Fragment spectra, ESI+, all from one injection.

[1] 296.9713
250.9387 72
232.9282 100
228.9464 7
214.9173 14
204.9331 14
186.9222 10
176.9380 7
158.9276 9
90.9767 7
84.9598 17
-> Reads as inorganic or metal-containing ion. It comes off at 0.7 min.

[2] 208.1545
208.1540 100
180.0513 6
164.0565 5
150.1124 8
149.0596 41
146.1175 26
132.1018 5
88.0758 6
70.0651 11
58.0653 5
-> The ion is C9H22NO4+. It comes off at 1.2 min.
Peak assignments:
  m/z 208.1540 C9H22NO4+ precursor
  m/z 150.1124 C6H16NO3+
  m/z 146.1175 C7H16NO2+
  m/z 132.1018 C6H14NO2+
  m/z 88.0758 C4H10NO+
  m/z 70.0651 C4H8N+
  m/z 58.0653 C3H8N+

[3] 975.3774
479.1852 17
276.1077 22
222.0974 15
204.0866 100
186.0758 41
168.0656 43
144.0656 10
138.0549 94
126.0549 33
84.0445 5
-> [M+H]+ of C38H62N4O25; a weak lead is CC(=O)NC1C(O)OC(CO)C(OC2OC(CO)C(OC3OC(CO)C(OC4OC(CO)C(O)C(OC(C)C(=O)O)C4NC(C)=O)C(O)C3NC(C)=O)C(OC(C)C(=O)O)C2NC(C)=O)C1O or something close to it. Likely class: Organooxygen compounds. It comes off at 1.2 min.
Peak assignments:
  m/z 276.1077 C11H18NO7+
  m/z 222.0974 C8H16NO6+
  m/z 204.0866 C8H14NO5+
  m/z 186.0758 C8H12NO4+
  m/z 168.0656 C8H10NO3+
  m/z 144.0656 C6H10NO3+
  m/z 138.0549 C7H8NO2+
  m/z 126.0549 C6H8NO2+
  m/z 84.0445 C4H6NO+
Ranked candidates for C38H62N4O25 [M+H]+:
  16% CC(=O)NC1C(O)OC(CO)C(OC2OC(CO)C(OC3OC(CO)C(OC4OC(CO)C(O)C(OC(C)C(=O)O)C4NC(C)=O)C(O)C3NC(C)=O)C(OC(C)C(=O)O)C2NC(C)=O)C1O
  16% opyranose, CC(=O)NC1C(OC2C(CO)OC(OC3C(CO)OC(OC4C(CO)OC(O)C(NC(C)=O)C4OC(C)C(=O)O)C(NC(C)=O)C3O)C(NC(C)=O)C2OC(C)C(=O)O)OC(CO)C(O)C1O
  9% CC(=O)NC1C(O)OC(CO)C(OC2OC(CO)C(OC3OC(CO)C(OC4OC(CO)C(O)C(OC(=O)C(C)O)C4NC(C)=O)C(O)C3NC(C)=O)C(OC(=O)C(C)O)C2NC(C)=O)C1O
  59% none of these

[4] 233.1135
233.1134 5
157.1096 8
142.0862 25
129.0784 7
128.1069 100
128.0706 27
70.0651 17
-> Tentative composition C9H17N2O5+. It comes off at 1.2 min.
Peak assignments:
  m/z 233.1134 C9H17N2O5+ precursor
  m/z 142.0862 C7H12NO2+
  m/z 128.1069 C7H14NO+
  m/z 128.0706 C6H10NO2+
  m/z 70.0651 C4H8N+
Ranked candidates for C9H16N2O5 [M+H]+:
  10% 4-nitrooxybutyl (2S)-pyrrolidine-2-carboxylate, O=C(OCCCCO[N+](=O)[O-])C1CCCN1
  90% none of these

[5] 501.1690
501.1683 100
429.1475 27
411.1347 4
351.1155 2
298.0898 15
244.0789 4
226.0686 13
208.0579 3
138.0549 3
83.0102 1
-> [M+Na]+ of C19H30N2O12, probably (NAG)(anNAM)-None, CC(=O)NC1C(OC2C3COC(O3)C(NC(C)=O)C2OC(C)C(=O)O)OC(CO)C(O)C1O. It comes off at 1.2 min.
Peak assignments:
  m/z 501.1683 C19H30N2NaO12+ precursor
  m/z 429.1475 C16H26N2NaO10+
  m/z 351.1155 C14H20N2NaO7+
  m/z 298.0898 C11H17NNaO7+
  m/z 244.0789 C8H15NNaO6+
  m/z 226.0686 C8H13NNaO5+
  m/z 208.0579 C8H11NNaO4+
  m/z 138.0549 C7H8NO2+
  m/z 83.0102 C2H4NaO2+
Ranked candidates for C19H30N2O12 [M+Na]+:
  77% (NAG)(anNAM)-None, CC(=O)NC1C(OC2C3COC(O3)C(NC(C)=O)C2OC(C)C(=O)O)OC(CO)C(O)C1O
  23% none of these

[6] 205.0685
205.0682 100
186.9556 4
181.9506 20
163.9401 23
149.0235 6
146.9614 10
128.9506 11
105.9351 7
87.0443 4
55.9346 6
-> Reads as inorganic or metal-containing ion. It comes off at 0.8 min.

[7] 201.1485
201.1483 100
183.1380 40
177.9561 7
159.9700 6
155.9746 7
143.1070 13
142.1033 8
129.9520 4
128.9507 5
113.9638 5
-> Tentative composition C11H21O3+. Another ion of the same compound would help confirm this. It comes off at 2.1 min.
Peak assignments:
  m/z 201.1483 C11H21O3+ precursor
  m/z 183.1380 C11H19O2+
  m/z 143.1070 C8H15O2+

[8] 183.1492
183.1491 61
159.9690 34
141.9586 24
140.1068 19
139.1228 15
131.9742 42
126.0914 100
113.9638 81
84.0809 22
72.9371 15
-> The ion is C10H19N2O+. It comes off at 0.9 min.

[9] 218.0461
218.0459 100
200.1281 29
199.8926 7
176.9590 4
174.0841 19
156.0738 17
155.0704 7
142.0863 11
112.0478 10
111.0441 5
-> Tentative composition C6H13NNaO4S+. Another ion of the same compound would help confirm this. It comes off at 0.9 min.

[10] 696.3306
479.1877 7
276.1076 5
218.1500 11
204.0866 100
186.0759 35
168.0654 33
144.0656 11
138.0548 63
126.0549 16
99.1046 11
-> Tentative composition C28H50N5O15+. It comes off at 1.2 min.
Peak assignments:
  m/z 479.1877 C19H31N2O12+
  m/z 276.1076 C11H18NO7+
  m/z 218.1500 C9H20N3O3+
  m/z 204.0866 C8H14NO5+
  m/z 186.0759 C8H12NO4+
  m/z 168.0654 C8H10NO3+
  m/z 144.0656 C6H10NO3+
  m/z 138.0548 C7H8NO2+
  m/z 126.0549 C6H8NO2+

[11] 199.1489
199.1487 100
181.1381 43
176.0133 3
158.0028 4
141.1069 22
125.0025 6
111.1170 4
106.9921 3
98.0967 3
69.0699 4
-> Mass differences fit H2O to 181.1381. Low-mass fragments fit 69.0699 C5H9+. No formula scored well. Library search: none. It comes off at 2.1 min.

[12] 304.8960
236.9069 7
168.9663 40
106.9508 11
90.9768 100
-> Reads as inorganic or metal-containing ion. A better scan would help confirm this. It comes off at 0.8 min.

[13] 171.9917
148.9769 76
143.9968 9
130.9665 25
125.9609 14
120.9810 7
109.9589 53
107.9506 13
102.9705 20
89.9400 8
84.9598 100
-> Reads as inorganic or metal-containing ion. It comes off at 0.7 min.

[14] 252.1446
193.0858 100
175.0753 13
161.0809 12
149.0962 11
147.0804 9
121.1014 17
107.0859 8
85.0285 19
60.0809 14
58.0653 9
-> The ion is C10H22NO6+. A better scan would help confirm this. It comes off at 2.3 min.

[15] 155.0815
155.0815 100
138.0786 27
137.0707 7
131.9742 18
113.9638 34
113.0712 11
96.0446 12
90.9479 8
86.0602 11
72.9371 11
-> Likely formula C7H10N2O2 ([M+H]+, ion C7H11N2O2+). It comes off at 1.2 min.
Peak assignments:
  m/z 155.0815 C7H11N2O2+ precursor
  m/z 138.0786 C7H10N2O+•
  m/z 137.0707 C7H9N2O+
  m/z 113.0712 C5H9N2O+
  m/z 96.0446 C5H6NO+
  m/z 86.0602 C4H8NO+

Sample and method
Source given for the study: Cyanobacteria
MS platform: Q Exactive
Study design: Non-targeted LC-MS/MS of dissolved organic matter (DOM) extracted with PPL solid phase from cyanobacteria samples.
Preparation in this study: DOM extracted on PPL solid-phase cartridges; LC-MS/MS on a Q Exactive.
Extract: PPL solid phase extraction
Material: dissolved organic matter PPL extract
Study: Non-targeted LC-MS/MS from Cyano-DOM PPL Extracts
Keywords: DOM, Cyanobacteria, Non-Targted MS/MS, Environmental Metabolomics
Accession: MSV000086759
